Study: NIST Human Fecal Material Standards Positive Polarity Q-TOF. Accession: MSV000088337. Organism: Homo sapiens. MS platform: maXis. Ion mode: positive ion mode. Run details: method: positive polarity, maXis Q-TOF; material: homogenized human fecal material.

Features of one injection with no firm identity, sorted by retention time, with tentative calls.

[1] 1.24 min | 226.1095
mz:70.064 ab:830 C4H8N+, mz:86.097 ab:1060 C5H12N+, mz:91.054 ab:496 C7H7+, mz:101.061 ab:380, mz:107.051 ab:361, mz:110.068 ab:432, mz:116.070 ab:842 C5H10NO2+, mz:124.078 ab:410 C7H10NO+, mz:125.072 ab:606, mz:126.056 ab:10000 C6H8NO2+, mz:127.040 ab:1243 C6H7O3+ loss of C5H9NO, mz:134.096 ab:364, mz:136.077 ab:729 C8H10NO+ loss of C3H6O3, mz:161.110 ab:662, mz:164.072 ab:377, mz:166.089 ab:616, mz:179.002 ab:352, mz:180.107 ab:444, mz:183.093 ab:432, mz:207.111 ab:542, mz:208.099 ab:1201 C11H14NO3+ loss of H2O, mz:226.109 ab:2129 C11H16NO4+ (precursor)
Likely formula C11H15NO4 ([M+H]+, ion C11H16NO4+).

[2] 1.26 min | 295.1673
mz:84.045 ab:533 C4H6NO+, mz:84.081 ab:886 C5H10N+, mz:86.096 ab:528 C5H12N+, mz:91.054 ab:1274 C7H7+, mz:97.078 ab:466 C5H9N2+, mz:101.062 ab:526 C5H9O2+, mz:110.072 ab:648, mz:119.050 ab:2098 C8H7O+, mz:120.081 ab:2903 C8H10N+, mz:129.103 ab:648 C6H13N2O+, mz:130.054 ab:456, mz:136.077 ab:10000 C8H10NO+, mz:137.080 ab:858, mz:149.108 ab:687 C9H13N2+, mz:166.088 ab:379, mz:177.104 ab:1017 C10H13N2O+, mz:195.114 ab:2666 C10H15N2O2+, mz:197.129 ab:1012 C10H17N2O2+ loss of C5H6O2, mz:260.104 ab:1225, mz:293.148 ab:858, mz:293.187 ab:394, mz:295.168 ab:3889 C15H23N2O4+ (precursor)
Tentatively H-Tyr-Leu-OH, CC(C)CC(NC(=O)C(N)Cc1ccc(O)cc1)C(=O)O or a related isomer (C15H22N2O4, [M+H]+). Likely class: Carboxylic acids and derivatives.
Ranked candidates for C15H22N2O4 [M+H]+: H-Tyr-Ile-OH, CCC(C)C(NC(=O)C(N)Cc1ccc(O)cc1)C(=O)O, p=0.10; 2-(6-aminohexanoylamino)-3-(4-hydroxyphenyl)propanoic acid, NCCCCCC(=O)NC(Cc1ccc(O)cc1)C(=O)O, p=0.05; H-Tyr-Leu-OH, CC(C)CC(NC(=O)C(N)Cc1ccc(O)cc1)C(=O)O, p=0.03; something else, p=0.82

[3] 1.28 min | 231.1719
mz:70.065 ab:1954 C4H8N+, mz:71.067 ab:613, mz:72.081 ab:5186 C4H10N+, mz:84.082 ab:1194 C5H10N+, mz:86.096 ab:8843 C5H12N+, mz:91.055 ab:837 C7H7+, mz:102.055 ab:1105 C4H8NO2+, mz:110.070 ab:1022, mz:116.071 ab:10000 C5H10NO2+, mz:118.066 ab:3467 C8H8N+, mz:129.053 ab:600, mz:129.103 ab:792 C6H13N2O+, mz:132.102 ab:664 C6H14NO2+ loss of C5H9NO, mz:133.077 ab:638 C8H9N2+ loss of C3H14O3, mz:142.066 ab:907, mz:143.075 ab:824, mz:144.082 ab:1743, mz:146.060 ab:3486, mz:158.105 ab:536, mz:168.084 ab:536, mz:183.093 ab:600, mz:188.074 ab:1603
Likely formula C11H22N2O3 ([M+H]+, ion C11H23N2O3+).

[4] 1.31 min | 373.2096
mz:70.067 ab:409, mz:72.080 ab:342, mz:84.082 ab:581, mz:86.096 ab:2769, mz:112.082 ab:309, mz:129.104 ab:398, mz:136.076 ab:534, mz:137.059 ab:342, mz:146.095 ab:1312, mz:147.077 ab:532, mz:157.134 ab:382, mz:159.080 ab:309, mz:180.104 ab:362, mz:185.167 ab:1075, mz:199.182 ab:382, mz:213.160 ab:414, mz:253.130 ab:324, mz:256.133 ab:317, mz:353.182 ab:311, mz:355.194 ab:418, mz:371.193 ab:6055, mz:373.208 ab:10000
Likely formula C16H28N4O6 ([M+H]+, ion C16H29N4O6+).

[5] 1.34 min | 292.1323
mz:84.080 ab:1205 C5H10N+, mz:91.055 ab:2009 C7H7+, mz:101.062 ab:602, mz:103.055 ab:650 C8H7+, mz:110.071 ab:844 C5H8N3+, mz:119.050 ab:2529 C8H7O+, mz:120.081 ab:2932 C8H10N+, mz:129.102 ab:527 C6H13N2O+, mz:130.066 ab:551 C9H8N+, mz:132.082 ab:650 C9H10N+, mz:133.077 ab:1217 C8H9N2+, mz:136.077 ab:10000 C8H10NO+, mz:146.060 ab:923 C9H8NO+, mz:149.108 ab:840 C9H13N2+, mz:159.092 ab:610 C10H11N2+, mz:166.089 ab:936 C9H12NO2+, mz:173.070 ab:848, mz:177.102 ab:717 C10H13N2O+, mz:186.093 ab:571 C12H12NO+, mz:188.072 ab:1644 C11H10NO2+, mz:195.115 ab:1891 C10H15N2O2+ loss of C4H3NO2, mz:260.106 ab:1550 C13H14N3O3+ loss of CH4O
Ion formula probably C14H18N3O4+. A better scan would help confirm this.
Ranked candidates for C14H17N3O4 [M+H]+: NC(CO)C(=O)NC(Cc1c[nH]c2ccccc12)C(=O)O, p=0.20; something else, p=0.80

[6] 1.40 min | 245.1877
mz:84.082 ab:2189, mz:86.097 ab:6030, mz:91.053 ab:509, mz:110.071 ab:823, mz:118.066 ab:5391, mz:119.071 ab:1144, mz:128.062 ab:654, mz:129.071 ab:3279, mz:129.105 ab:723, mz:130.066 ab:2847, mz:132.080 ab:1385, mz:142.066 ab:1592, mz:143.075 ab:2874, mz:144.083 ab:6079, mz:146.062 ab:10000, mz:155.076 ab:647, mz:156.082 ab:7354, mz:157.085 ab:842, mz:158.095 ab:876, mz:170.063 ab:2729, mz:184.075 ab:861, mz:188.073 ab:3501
Ion formula probably C12H25N2O3+. A better scan would help confirm this. Some main peaks are unassigned, so the spectrum may be mixed.

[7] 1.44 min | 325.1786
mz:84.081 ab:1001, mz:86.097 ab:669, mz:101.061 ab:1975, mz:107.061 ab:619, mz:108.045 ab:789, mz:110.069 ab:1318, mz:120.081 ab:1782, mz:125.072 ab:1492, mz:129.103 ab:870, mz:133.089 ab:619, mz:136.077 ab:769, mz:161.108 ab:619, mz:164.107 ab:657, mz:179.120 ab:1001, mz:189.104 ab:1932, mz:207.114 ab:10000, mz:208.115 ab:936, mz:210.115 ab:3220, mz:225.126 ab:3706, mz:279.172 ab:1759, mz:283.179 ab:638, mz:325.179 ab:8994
Mass differences fit CH2O2 to 279.172, C6H10O4 to 179.120. Tentative formulas, best first: C16H25N2O5+ 0.51. The first would be C16H24N2O5 as [M+H]+. Under C16H25N2O5+: main product ions: 279.172 C15H23N2O3+, 225.126 C11H17N2O3+, 210.115 C11H16NO3+, 208.115 C15H14N+, 207.114 C11H15N2O2+, 189.104 C11H13N2O+, 179.120 C10H15N2O+, 164.107 C10H14NO+, 161.108 C10H13N2+, 136.077 C8H10NO+, 129.103 C6H13N2O+, 125.072 C6H9N2O+, 120.081 C8H10N+, 108.045 C6H6NO+, 107.061 C6H7N2+, 101.061 C5H9O2+, 86.097 C5H12N+, 84.081 C5H10N+.

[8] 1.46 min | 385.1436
mz:110.072 ab:3279, mz:129.103 ab:659 C6H13N2O+, mz:156.078 ab:1294, mz:181.087 ab:4541 C10H13O3+, mz:182.094 ab:595, mz:183.104 ab:640 C10H15O3+, mz:194.040 ab:2871, mz:195.044 ab:609, mz:196.056 ab:661, mz:205.088 ab:524 C12H13O3+, mz:206.089 ab:953, mz:207.084 ab:474, mz:221.105 ab:744 C9H17O6+, mz:222.114 ab:903 C12H16NO3+, mz:225.060 ab:1976 C11H13O3S+, mz:227.073 ab:815, mz:237.060 ab:10000 C12H13O3S+, mz:238.063 ab:1209, mz:295.091 ab:837 C17H15N2OS+ loss of H10O5, mz:297.156 ab:1329 C16H25O3S+ loss of CN2O3, mz:326.111 ab:782 C15H20NO5S+ loss of C2H5NO, mz:340.226 ab:2375
Ion formula probably C17H25N2O6S+.

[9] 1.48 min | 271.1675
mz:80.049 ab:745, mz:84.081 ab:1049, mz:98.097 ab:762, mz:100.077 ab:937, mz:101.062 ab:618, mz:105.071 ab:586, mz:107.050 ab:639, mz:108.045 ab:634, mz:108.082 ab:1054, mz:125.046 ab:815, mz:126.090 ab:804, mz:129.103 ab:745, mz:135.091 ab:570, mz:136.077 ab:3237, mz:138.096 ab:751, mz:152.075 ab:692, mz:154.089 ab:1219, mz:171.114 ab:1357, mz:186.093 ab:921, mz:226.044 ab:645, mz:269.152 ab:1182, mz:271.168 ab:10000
By mass alone: 108.082 C7H10N+, 105.071 C8H9+, 98.097 C6H12N+, 84.081 C5H10N+. Often a marker: 84.081 (lysine or pipecolate immonium); isomers are possible.

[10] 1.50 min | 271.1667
mz:84.080 ab:1019 C5H10N+, mz:94.065 ab:482 C6H8N+, mz:96.081 ab:570 C6H10N+, mz:108.082 ab:588 C7H10N+, mz:110.070 ab:709, mz:111.054 ab:579, mz:112.075 ab:514 C6H10NO+, mz:120.081 ab:732 C8H10N+, mz:124.078 ab:648 C7H10NO+, mz:125.047 ab:500, mz:130.067 ab:718 C9H8N+, mz:136.076 ab:1306 C8H10NO+, mz:137.082 ab:440, mz:152.072 ab:482 C8H10NO2+, mz:154.053 ab:440, mz:154.085 ab:792 C8H12NO2+, mz:171.114 ab:917 C8H15N2O2+, mz:178.084 ab:468, mz:186.099 ab:449, mz:253.158 ab:510 C13H21N2O3+ loss of H2O, mz:269.145 ab:750, mz:271.167 ab:10000 C13H23N2O4+ (precursor)
Ion formula probably C13H23N2O4+. A better scan would help confirm this.

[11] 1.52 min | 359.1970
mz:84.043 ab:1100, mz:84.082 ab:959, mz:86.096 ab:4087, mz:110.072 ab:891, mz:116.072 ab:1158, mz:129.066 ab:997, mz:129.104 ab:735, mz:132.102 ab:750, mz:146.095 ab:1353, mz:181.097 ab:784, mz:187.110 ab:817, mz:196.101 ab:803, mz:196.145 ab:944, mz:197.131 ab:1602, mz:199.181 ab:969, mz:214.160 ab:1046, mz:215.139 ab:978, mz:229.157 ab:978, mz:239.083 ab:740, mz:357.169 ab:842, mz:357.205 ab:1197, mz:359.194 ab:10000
By mass alone: 116.072 C5H10NO2+, 86.096 C5H12N+, 84.082 C5H10N+. Often a marker: 86.096 (leucine or isoleucine immonium), 84.082 (lysine or pipecolate immonium); isomers are possible. Tentative formulas, best first: C20H27N2O4+ 0.34.

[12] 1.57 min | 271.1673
mz:84.081 ab:740 C5H10N+, mz:91.054 ab:630 C7H7+, mz:94.064 ab:635 C6H8N+, mz:98.097 ab:764 C6H12N+, mz:101.060 ab:1005 C5H9O2+, mz:108.079 ab:536, mz:110.072 ab:673, mz:124.077 ab:512 C7H10NO+, mz:125.049 ab:602, mz:126.093 ab:659 C7H12NO+, mz:129.104 ab:697 C6H13N2O+, mz:130.068 ab:749 C9H8N+, mz:136.077 ab:2517 C8H10NO+, mz:137.063 ab:493, mz:144.104 ab:915 C7H14NO2+, mz:149.110 ab:474, mz:154.088 ab:1792 C8H12NO2+, mz:167.074 ab:460, mz:171.116 ab:1271 C8H15N2O2+, mz:253.155 ab:498 C13H21N2O3+ loss of H2O, mz:269.145 ab:550, mz:271.167 ab:10000 C13H23N2O4+ (precursor)
Ion formula probably C13H23N2O4+. A better scan would help confirm this.

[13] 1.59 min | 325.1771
mz:82.067 ab:748 C5H8N+, mz:83.050 ab:898 C5H7O+, mz:84.080 ab:551 C5H10N+, mz:86.095 ab:555, mz:101.060 ab:1049 C5H9O2+, mz:107.060 ab:935 C6H7N2+, mz:120.082 ab:1226 C8H10N+, mz:125.072 ab:805 C6H9N2O+, mz:129.102 ab:822 C6H13N2O+, mz:136.076 ab:795 C8H10NO+, mz:164.108 ab:588 C10H14NO+, mz:179.120 ab:872 C10H15N2O+, mz:189.103 ab:1483 C11H13N2O+, mz:207.115 ab:9917 C11H15N2O2+, mz:208.117 ab:1720, mz:210.119 ab:928, mz:225.124 ab:1947 C11H17N2O3+, mz:261.009 ab:782, mz:279.172 ab:3066 C15H23N2O3+ loss of CH2O2, mz:280.172 ab:1092, mz:323.160 ab:695, mz:325.177 ab:10000 C16H25N2O5+ (precursor)
Ion formula probably C16H25N2O5+.

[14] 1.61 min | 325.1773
mz:70.064 ab:544 C4H8N+, mz:84.081 ab:887 C5H10N+, mz:86.095 ab:626 C5H12N+, mz:101.062 ab:1194 C5H9O2+, mz:107.061 ab:696 C6H7N2+, mz:110.064 ab:454, mz:120.082 ab:812 C8H10N+, mz:125.071 ab:661 C6H9N2O+, mz:129.106 ab:470, mz:164.109 ab:480 C10H14NO+, mz:189.104 ab:919 C11H13N2O+, mz:192.104 ab:911 C11H14NO2+, mz:195.115 ab:483 C10H15N2O2+, mz:207.115 ab:10000 C11H15N2O2+, mz:208.114 ab:1200 C15H14N+, mz:210.115 ab:1399 C11H16NO3+, mz:225.125 ab:2275 C11H17N2O3+, mz:233.014 ab:573, mz:279.173 ab:2397 C15H23N2O3+ loss of CH2O2, mz:280.166 ab:547, mz:281.167 ab:443, mz:325.178 ab:8164 C16H25N2O5+ (precursor)
Ion formula probably C16H25N2O5+. A better scan would help confirm this.

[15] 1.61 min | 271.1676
mz:84.080 ab:802 C5H10N+, mz:86.097 ab:580 C5H12N+, mz:93.059 ab:457, mz:94.065 ab:810 C6H8N+, mz:98.098 ab:853 C6H12N+, mz:101.061 ab:850 C5H9O2+, mz:108.080 ab:873 C7H10N+, mz:119.016 ab:484, mz:120.083 ab:453 C8H10N+, mz:126.092 ab:715 C7H12NO+, mz:129.104 ab:627 C6H13N2O+, mz:130.068 ab:381 C9H8N+, mz:136.077 ab:1512 C8H10NO+, mz:144.113 ab:429, mz:152.072 ab:723 C8H10NO2+, mz:154.090 ab:1569, mz:170.083 ab:449 C8H12NO3+, mz:171.116 ab:786, mz:183.151 ab:417 C10H19N2O+ loss of C3H4O3, mz:184.078 ab:520, mz:233.069 ab:425, mz:271.167 ab:10000 C13H23N2O4+ (precursor)
Ion formula probably C13H23N2O4+. A better scan would help confirm this.
